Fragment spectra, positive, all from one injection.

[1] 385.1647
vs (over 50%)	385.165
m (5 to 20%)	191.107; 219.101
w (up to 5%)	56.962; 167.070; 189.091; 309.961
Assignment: Tentative composition C22H25O6+. It comes off at 19.3 min.

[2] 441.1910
vs (over 50%)	441.191 [C25H29O7+ (precursor)]
m (5 to 20%)	189.091 [C12H13O2+]; 191.106 [C12H15O2+]; 207.102 [C12H15O3+]; 219.102 [C13H15O3+]
w (up to 5%)	119.086 [C9H11+]; 145.101 [C11H13+]; 177.091 [C11H13O2+]; 223.096 [C12H15O4+]; 413.195
Assignment: Likely formula C25H28O7 ([M+H]+, ion C25H29O7+). It comes off at 19.3 min.
Possible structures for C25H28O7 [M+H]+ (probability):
0.18 Dicitrinone G, CC1=C2C(=COC(C)C2C)C(=O)C(Cc2c(O)c(C)c3c(c2O)C(=O)OC(C)C3C)=C1O
0.03 CC1=C2C(=COC(C)C2C)C(=O)C(CC2=C(O)C3(C)OC34C(=COC(C)C4C)C2=O)=C1O (in silico)
0.79 other

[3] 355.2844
vs (over 50%)	67.054 [C5H7+]; 81.070 [C6H9+]; 95.086 [C7H11+]; 245.227 [C18H29+]; 263.238 [C18H31O+]; 337.274 [C21H37O3+]
s (20 to 50%)	55.055 [C4H7+]; 69.070 [C5H9+]; 93.070 [C7H9+]; 355.285 [C21H39O4+ (precursor)]
Assignment: Ion formula C21H39O4+; adduct and structure open. It comes off at 19.3 min.

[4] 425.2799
vs (over 50%)	425.279 [C26H37N2O3+ (precursor)]
s (20 to 50%)	197.108 [C13H13N2+]
m (5 to 20%)	70.904; 207.103 [C12H15O3+]; 211.123 [C14H15N2+]; 355.185
Assignment: Likely formula C26H36N2O3 ([M+H]+, ion C26H37N2O3+). It comes off at 19.4 min.

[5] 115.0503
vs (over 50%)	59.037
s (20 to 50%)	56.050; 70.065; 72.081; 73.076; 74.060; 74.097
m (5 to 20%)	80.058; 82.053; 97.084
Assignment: Tentative composition C4H7N2O2+. It comes off at 19.4 min.

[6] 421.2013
vs (over 50%)	322.157 [C21H22O3+•]; 393.206 [C25H29O4+]; 421.201 [C26H29O5+ (precursor)]
s (20 to 50%)	403.191 [C26H27O4+]
m (5 to 20%)	237.090; 250.098; 251.107 [C17H15O2+]; 375.194
w (up to 5%)	164.086; 321.150 [C21H21O3+]
Assignment: Tentative composition C26H29O5+. It comes off at 19.4 min.

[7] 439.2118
vs (over 50%)	291.123 [C16H19O5+]
s (20 to 50%)	165.091 [C10H13O2+]; 189.091 [C12H13O2+]; 263.128 [C15H19O4+]
m (5 to 20%)	54.038; 116.113; 174.217; 289.694
Assignment: Tentative composition C26H31O6+. It comes off at 19.5 min.

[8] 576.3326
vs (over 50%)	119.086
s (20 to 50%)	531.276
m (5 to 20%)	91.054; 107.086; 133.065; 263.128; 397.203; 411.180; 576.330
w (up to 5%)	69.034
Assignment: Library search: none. Candidate ion formulas, none certain: C35H46NO6+ 0.72. Assuming C35H46NO6+: main product ions: 531.276 C33H39O6+, 411.180 C24H27O6+, 397.203 C24H29O5+, 263.128 C15H19O4+, 133.065 C9H9O+, 119.086 C9H11+, 107.086 C8H11+, 91.054 C7H7+. Mass differences fit C2H7N to 531.276. It comes off at 19.6 min.

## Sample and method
Organism: Eurotium cristatum
Dataset: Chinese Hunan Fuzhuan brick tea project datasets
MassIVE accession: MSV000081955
